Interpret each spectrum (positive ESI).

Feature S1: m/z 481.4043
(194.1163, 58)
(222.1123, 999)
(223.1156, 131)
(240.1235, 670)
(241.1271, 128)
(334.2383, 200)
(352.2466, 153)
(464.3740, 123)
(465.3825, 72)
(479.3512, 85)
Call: Likely formula C28H49NO4 ([M+NH4]+, ion C28H53N2O4+). This scan alone may not settle the call. (p = 0.76). RT = 13.8 min.
Peak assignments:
- 194.1163 = C11H16NO2+
- 222.1123 = C12H16NO3+
- 240.1235 = C12H18NO4+
- 352.2466 = C20H34NO4+ (loss of C8H19N)
- 464.3740 = C28H50NO4+ (loss of NH3)

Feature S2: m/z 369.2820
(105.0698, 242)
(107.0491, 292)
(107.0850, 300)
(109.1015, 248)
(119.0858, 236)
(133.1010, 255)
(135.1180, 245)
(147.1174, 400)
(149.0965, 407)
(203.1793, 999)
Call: Ion formula probably C25H37O2+. (p = 0.81). RT = 13.9 min.
Peak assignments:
- 105.0698 = C8H9+
- 107.0491 = C7H7O+
- 107.0850 = C8H11+
- 109.1015 = C8H13+
- 119.0858 = C9H11+
- 133.1010 = C10H13+
- 135.1180 = C10H15+
- 147.1174 = C11H15+
- 149.0965 = C10H13O+
- 203.1793 = C15H23+ (loss of C10H14O2)

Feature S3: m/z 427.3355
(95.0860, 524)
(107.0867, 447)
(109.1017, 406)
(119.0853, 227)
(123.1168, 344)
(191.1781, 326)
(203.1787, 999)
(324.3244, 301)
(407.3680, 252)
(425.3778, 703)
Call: Small ions: 109.1017 C8H13+, 107.0867 C8H11+, 95.0860 C7H11+. RT = 13.9 min

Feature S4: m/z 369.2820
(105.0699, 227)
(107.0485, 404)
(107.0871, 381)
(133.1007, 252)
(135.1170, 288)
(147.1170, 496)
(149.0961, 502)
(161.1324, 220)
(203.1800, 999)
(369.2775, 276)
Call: Ion formula probably C25H37O2+. (p = 0.81). RT = 13.9 min.
Peak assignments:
- 105.0699 = C8H9+
- 107.0485 = C7H7O+
- 107.0871 = C8H11+
- 133.1007 = C10H13+
- 135.1170 = C10H15+
- 147.1170 = C11H15+
- 149.0961 = C10H13O+
- 161.1324 = C12H17+
- 203.1800 = C15H23+ (loss of C10H14O2)
- 369.2775 = C25H37O2+ precursor

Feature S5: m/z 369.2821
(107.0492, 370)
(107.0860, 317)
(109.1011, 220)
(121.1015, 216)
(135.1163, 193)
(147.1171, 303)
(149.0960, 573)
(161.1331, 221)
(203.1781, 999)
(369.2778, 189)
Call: Ion formula probably C25H37O2+. (p = 0.81). RT = 13.9 min.
Peak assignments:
- 107.0492 = C7H7O+
- 107.0860 = C8H11+
- 109.1011 = C8H13+
- 135.1163 = C10H15+
- 147.1171 = C11H15+
- 149.0960 = C10H13O+
- 161.1331 = C12H17+
- 203.1781 = C15H23+ (loss of C10H14O2)
- 369.2778 = C25H37O2+ precursor

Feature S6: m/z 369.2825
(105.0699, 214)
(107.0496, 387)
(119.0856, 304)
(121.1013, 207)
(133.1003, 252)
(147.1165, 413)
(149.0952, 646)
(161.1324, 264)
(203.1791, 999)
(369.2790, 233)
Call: Ion formula probably C25H37O2+. (p = 0.81). RT = 13.9 min.
Peak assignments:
- 105.0699 = C8H9+
- 107.0496 = C7H7O+
- 119.0856 = C9H11+
- 133.1003 = C10H13+
- 147.1165 = C11H15+
- 149.0952 = C10H13O+
- 161.1324 = C12H17+
- 203.1791 = C15H23+ (loss of C10H14O2)
- 369.2790 = C25H37O2+ precursor

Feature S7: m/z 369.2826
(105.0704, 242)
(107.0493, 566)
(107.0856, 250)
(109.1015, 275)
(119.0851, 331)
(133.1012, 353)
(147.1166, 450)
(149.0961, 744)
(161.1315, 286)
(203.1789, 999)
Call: Ion formula probably C25H37O2+. (p = 0.81). RT = 14.0 min.
Peak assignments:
- 105.0704 = C8H9+
- 107.0493 = C7H7O+
- 107.0856 = C8H11+
- 109.1015 = C8H13+
- 119.0851 = C9H11+
- 133.1012 = C10H13+
- 147.1166 = C11H15+
- 149.0961 = C10H13O+
- 161.1315 = C12H17+
- 203.1789 = C15H23+ (loss of C10H14O2)

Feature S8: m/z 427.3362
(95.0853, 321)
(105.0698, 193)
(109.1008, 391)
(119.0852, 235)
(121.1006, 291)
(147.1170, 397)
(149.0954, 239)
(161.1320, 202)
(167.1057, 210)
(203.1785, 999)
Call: Ranked ion formulas (unconfirmed): C27H43N2O2+ (score 0.08, explains 97%). RT = 14.0 min

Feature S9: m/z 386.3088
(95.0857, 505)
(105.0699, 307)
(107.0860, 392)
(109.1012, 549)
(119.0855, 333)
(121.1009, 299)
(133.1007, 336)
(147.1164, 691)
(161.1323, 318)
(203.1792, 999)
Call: Likely formula C25H36O2 ([M+NH4]+, ion C25H40NO2+). (p = 0.78). RT = 14.0 min.
Peak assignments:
- 95.0857 = C7H11+
- 105.0699 = C8H9+
- 107.0860 = C8H11+
- 109.1012 = C8H13+
- 119.0855 = C9H11+
- 133.1007 = C10H13+
- 147.1164 = C11H15+
- 161.1323 = C12H17+
- 203.1792 = C15H23+ (loss of C10H17NO2)

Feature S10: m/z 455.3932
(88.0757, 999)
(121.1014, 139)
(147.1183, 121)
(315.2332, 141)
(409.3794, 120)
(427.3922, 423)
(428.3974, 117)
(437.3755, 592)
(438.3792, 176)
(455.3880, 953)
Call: Composition C31H51O2+; not identified further. (p = 0.91). RT = 14.0 min.
Peak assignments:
- 147.1183 = C11H15+
- 315.2332 = C21H31O2+ (loss of C10H20)
- 409.3794 = C30H49+ (loss of CH2O2)
- 427.3922 = C30H51O+ (loss of CO)
- 437.3755 = C31H49O+ (loss of H2O)
- 455.3880 = C31H51O2+ precursor

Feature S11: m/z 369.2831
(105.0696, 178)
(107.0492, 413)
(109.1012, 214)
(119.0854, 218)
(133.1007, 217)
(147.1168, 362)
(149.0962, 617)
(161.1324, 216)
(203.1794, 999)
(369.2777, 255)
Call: Ion formula probably C25H37O2+. (p = 0.81). RT = 14.0 min.
Peak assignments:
- 105.0696 = C8H9+
- 107.0492 = C7H7O+
- 109.1012 = C8H13+
- 119.0854 = C9H11+
- 133.1007 = C10H13+
- 147.1168 = C11H15+
- 149.0962 = C10H13O+
- 161.1324 = C12H17+
- 203.1794 = C15H23+ (loss of C10H14O2)
- 369.2777 = C25H37O2+ precursor

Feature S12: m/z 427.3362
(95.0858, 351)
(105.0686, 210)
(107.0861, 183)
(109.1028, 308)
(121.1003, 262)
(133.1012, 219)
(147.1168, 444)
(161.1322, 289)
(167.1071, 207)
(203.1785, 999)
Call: Small ions: 109.1028 C8H13+, 107.0861 C8H11+. RT = 14.0 min

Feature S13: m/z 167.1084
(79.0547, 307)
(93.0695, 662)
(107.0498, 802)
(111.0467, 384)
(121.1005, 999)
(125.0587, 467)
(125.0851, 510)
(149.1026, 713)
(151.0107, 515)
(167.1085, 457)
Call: Composition C10H15O2+; not identified further. This scan alone may not settle the call. (p = 0.98). RT = 14.0 min.
Peak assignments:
- 79.0547 = C6H7+ (loss of C4H8O2)
- 93.0695 = C7H9+ (loss of C3H6O2)
- 107.0498 = C7H7O+ (loss of C3H8O)
- 125.0587 = C7H9O2+ (loss of C3H6)

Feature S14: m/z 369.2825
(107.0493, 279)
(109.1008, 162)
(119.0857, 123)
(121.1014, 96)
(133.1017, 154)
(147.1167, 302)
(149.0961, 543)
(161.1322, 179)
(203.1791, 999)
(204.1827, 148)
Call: Ion formula probably C25H37O2+. (p = 0.81). RT = 14.0 min.
Peak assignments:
- 107.0493 = C7H7O+
- 109.1008 = C8H13+
- 119.0857 = C9H11+
- 133.1017 = C10H13+
- 147.1167 = C11H15+
- 149.0961 = C10H13O+
- 161.1322 = C12H17+
- 203.1791 = C15H23+ (loss of C10H14O2)

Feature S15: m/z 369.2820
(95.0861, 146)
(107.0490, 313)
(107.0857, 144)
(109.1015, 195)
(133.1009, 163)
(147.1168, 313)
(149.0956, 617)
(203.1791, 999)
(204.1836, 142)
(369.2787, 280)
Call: Ion formula probably C25H37O2+. (p = 0.81). RT = 14.0 min.
Peak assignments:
- 95.0861 = C7H11+
- 107.0490 = C7H7O+
- 107.0857 = C8H11+
- 109.1015 = C8H13+
- 133.1009 = C10H13+
- 147.1168 = C11H15+
- 149.0956 = C10H13O+
- 203.1791 = C15H23+ (loss of C10H14O2)
- 369.2787 = C25H37O2+ precursor

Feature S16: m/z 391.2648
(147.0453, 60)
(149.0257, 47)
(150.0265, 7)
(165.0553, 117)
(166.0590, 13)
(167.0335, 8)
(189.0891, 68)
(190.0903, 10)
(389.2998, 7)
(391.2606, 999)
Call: Ion formula probably C25H36NaO2+. Another ion of the same compound would help confirm this. RT = 14.1 min

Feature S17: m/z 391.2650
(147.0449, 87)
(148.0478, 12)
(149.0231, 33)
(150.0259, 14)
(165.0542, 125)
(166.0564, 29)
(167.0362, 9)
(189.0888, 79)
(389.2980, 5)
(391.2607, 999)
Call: Ion formula probably C25H36NaO2+. Another ion of the same compound would help confirm this. RT = 14.1 min

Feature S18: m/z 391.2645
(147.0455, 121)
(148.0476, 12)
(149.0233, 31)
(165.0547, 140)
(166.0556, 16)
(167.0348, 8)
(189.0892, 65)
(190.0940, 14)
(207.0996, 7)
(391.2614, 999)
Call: Ion formula probably C25H36NaO2+. Another ion of the same compound would help confirm this. RT = 14.1 min

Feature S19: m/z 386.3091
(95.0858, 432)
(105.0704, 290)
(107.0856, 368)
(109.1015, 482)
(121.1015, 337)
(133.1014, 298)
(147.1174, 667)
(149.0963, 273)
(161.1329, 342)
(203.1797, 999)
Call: Likely formula C25H36O2 ([M+NH4]+, ion C25H40NO2+). Likely class: Prenol lipids. (p = 0.78). RT = 14.2 min.
Peak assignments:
- 95.0858 = C7H11+
- 105.0704 = C8H9+
- 107.0856 = C8H11+
- 109.1015 = C8H13+
- 133.1014 = C10H13+
- 147.1174 = C11H15+
- 149.0963 = C10H13O+
- 161.1329 = C12H17+
- 203.1797 = C15H23+ (loss of C10H17NO2)

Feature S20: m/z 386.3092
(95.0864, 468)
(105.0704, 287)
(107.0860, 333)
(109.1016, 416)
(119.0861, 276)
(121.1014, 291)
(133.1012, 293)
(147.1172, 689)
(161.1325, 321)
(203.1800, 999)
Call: Likely formula C25H36O2 ([M+NH4]+, ion C25H40NO2+). (p = 0.78). RT = 14.2 min.
Peak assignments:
- 95.0864 = C7H11+
- 105.0704 = C8H9+
- 107.0860 = C8H11+
- 109.1016 = C8H13+
- 119.0861 = C9H11+
- 133.1012 = C10H13+
- 147.1172 = C11H15+
- 161.1325 = C12H17+
- 203.1800 = C15H23+ (loss of C10H17NO2)

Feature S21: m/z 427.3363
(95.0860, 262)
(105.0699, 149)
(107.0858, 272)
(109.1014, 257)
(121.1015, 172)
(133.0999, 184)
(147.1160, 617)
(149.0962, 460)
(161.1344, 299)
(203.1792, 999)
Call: Small ions: 107.0858 C8H11+, 95.0860 C7H11+. RT = 14.3 min

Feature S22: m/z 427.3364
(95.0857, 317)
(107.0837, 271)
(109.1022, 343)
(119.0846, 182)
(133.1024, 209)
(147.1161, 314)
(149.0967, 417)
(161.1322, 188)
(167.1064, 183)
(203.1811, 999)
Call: Small ions: 109.1022 C8H13+. RT = 14.3 min

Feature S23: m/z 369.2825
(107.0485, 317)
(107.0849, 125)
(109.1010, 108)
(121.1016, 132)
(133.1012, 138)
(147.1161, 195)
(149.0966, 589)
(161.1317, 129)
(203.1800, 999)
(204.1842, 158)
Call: Ion formula probably C25H37O2+. (p = 0.81). RT = 14.3 min.
Peak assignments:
- 107.0485 = C7H7O+
- 107.0849 = C8H11+
- 109.1010 = C8H13+
- 133.1012 = C10H13+
- 147.1161 = C11H15+
- 149.0966 = C10H13O+
- 161.1317 = C12H17+
- 203.1800 = C15H23+ (loss of C10H14O2)

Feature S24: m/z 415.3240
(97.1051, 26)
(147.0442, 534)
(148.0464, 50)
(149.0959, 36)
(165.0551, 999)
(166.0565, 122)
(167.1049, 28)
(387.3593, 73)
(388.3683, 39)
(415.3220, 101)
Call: Ranked ion formulas (unconfirmed): C27H43O3+ (score 0.15, explains 66%). RT = 14.3 min

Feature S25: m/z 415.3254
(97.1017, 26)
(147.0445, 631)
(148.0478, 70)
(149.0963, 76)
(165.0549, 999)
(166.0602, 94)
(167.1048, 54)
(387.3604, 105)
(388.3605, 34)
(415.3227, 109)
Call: Ranked ion formulas (unconfirmed): C24H47O3S+ (score 0.12, explains 79%); C27H43O3+ (score 0.10, explains 79%). RT = 14.3 min

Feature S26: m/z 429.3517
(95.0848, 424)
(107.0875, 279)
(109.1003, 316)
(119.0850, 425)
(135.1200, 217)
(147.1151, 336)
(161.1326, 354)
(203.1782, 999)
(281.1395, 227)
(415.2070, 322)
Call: Unassigned. RT = 14.6 min

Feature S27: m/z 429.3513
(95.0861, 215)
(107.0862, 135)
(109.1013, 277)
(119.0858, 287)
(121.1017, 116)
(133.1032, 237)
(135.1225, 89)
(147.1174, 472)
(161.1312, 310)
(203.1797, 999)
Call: Small ions: 107.0862 C8H11+, 95.0861 C7H11+. RT = 14.7 min

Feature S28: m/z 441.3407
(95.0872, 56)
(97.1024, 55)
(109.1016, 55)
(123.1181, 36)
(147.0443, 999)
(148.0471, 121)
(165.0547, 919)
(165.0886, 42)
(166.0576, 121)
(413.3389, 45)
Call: Small ions: 109.1016 C8H13+, 97.1024 C7H13+, 95.0872 C7H11+. RT = 14.7 min

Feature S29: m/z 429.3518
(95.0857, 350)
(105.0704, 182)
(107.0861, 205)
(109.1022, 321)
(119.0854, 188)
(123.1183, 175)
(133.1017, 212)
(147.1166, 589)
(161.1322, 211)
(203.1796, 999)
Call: Ranked ion formulas (unconfirmed): C32H45+ (score 0.57, explains 84%). If C32H45+: fragment formulas: 203.1796 C15H23+, 161.1322 C12H17+, 147.1166 C11H15+, 133.1017 C10H13+, 123.1183 C9H15+, 119.0854 C9H11+, 109.1022 C8H13+, 107.0861 C8H11+, 105.0704 C8H9+, 95.0857 C7H11+. RT = 14.7 min

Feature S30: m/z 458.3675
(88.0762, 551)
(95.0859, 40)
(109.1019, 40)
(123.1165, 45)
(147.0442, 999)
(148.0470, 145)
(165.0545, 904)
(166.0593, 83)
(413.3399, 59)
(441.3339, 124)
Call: Small ions: 88.0762 C4H10NO+. Ranked ion formulas (unconfirmed): C29H48NO3+ (score 0.13, explains 82%). RT = 14.7 min

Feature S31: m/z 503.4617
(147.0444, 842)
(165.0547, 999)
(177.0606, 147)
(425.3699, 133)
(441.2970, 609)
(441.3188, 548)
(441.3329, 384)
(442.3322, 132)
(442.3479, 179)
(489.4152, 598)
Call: No confident match or formula. RT = 14.7 min

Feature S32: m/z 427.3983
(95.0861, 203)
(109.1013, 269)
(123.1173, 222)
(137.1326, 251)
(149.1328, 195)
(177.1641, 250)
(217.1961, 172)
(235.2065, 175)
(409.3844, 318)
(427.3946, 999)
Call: Likely formula C30H50O ([M+H]+, ion C30H51O+). Likely class: Prenol lipids. (p = 0.74). RT = 14.8 min.
Peak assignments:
- 95.0861 = C7H11+
- 109.1013 = C8H13+
- 123.1173 = C9H15+
- 137.1326 = C10H17+
- 177.1641 = C13H21+
- 217.1961 = C16H25+
- 235.2065 = C16H27O+ (loss of C14H24)
- 409.3844 = C30H49+ (loss of H2O)
- 427.3946 = C30H51O+ precursor

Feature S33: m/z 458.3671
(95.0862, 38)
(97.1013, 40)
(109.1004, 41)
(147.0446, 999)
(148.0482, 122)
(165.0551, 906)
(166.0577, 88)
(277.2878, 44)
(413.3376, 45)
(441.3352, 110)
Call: Ranked ion formulas (unconfirmed): C29H48NO3+ (score 0.16, explains 88%). RT = 14.8 min

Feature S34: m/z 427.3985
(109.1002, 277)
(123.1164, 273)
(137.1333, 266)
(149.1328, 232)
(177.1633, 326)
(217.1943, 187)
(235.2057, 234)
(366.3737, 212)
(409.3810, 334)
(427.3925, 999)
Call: Likely formula C30H50O ([M+H]+, ion C30H51O+). Likely class: Prenol lipids. (p = 0.73). RT = 14.8 min.
Peak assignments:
- 109.1002 = C8H13+
- 123.1164 = C9H15+
- 137.1333 = C10H17+
- 177.1633 = C13H21+
- 217.1943 = C16H25+
- 235.2057 = C16H27O+ (loss of C14H24)
- 409.3810 = C30H49+ (loss of H2O)
- 427.3925 = C30H51O+ precursor

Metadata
Source given for the study: eudicotyledons
Mass spectrometer: Maxis II q-TOF
Preparation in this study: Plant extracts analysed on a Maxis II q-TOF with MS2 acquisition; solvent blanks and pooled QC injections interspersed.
Material: stem
Project: Various plant parts
Repository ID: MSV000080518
